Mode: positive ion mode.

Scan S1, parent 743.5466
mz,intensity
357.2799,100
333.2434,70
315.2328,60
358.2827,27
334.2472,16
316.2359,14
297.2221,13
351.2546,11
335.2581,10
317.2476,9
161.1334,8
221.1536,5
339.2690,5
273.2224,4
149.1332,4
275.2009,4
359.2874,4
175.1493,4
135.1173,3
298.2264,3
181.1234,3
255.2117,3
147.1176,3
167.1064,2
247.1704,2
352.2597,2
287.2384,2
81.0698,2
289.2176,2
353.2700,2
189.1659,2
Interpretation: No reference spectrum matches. Ranked ion formulas (unconfirmed): C43H76NaO8+, score 0.09. Small ions: 161.1334 C12H17+. Elutes at 6.0 min.

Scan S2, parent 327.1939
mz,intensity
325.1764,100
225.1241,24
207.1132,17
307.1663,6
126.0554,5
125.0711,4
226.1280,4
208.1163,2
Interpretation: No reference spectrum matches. Formula: undetermined. Elutes at 3.7 min.

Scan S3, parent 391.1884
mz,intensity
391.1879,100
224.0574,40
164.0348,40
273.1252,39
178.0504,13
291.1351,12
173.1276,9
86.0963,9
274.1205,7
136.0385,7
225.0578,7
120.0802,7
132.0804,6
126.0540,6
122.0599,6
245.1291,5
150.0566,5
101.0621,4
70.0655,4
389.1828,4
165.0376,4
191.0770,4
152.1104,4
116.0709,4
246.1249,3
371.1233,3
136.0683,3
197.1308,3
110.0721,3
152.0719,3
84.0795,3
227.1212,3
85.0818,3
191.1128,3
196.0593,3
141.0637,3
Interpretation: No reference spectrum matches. Formula: undetermined. Precursor loses C6H10O4 to 245.1291. Small ions: 152.0719 C8H10NO2+, 132.0804 C9H10N+, 116.0709 C5H10NO2+, 86.0963 C5H12N+, 70.0655 C4H8N+. Often a marker: 86.0963 (leucine or isoleucine immonium); isomers are possible. Elutes at 3.8 min.

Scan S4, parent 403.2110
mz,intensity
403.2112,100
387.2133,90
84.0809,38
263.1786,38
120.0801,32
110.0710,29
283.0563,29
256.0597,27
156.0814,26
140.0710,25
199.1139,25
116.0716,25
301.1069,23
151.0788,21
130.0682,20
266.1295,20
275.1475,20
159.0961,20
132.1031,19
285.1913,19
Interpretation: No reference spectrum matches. Formula: undetermined. Small ions: 156.0814 C11H10N+, 132.1031 C6H14NO2+, 116.0716 C5H10NO2+, 110.0710 C5H8N3+, 84.0809 C5H10N+. Often a marker: 110.0710 (histidine immonium), 84.0809 (lysine or pipecolate immonium); isomers are possible. Elutes at 4.1 min.

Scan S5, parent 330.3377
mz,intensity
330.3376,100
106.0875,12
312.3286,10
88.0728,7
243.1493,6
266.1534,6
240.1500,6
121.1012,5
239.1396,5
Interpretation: Ion formula C20H44NO2+; adduct and structure open. Elutes at 7.0 min.

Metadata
Sample origin: Rattus norvegicus
Instrument: impact
Sample: method: C18 reversed-phase UHPLC, positive mode, Bruker maXis Impact; material: cecal content
Tags: GNPS, Metabolomics
Repository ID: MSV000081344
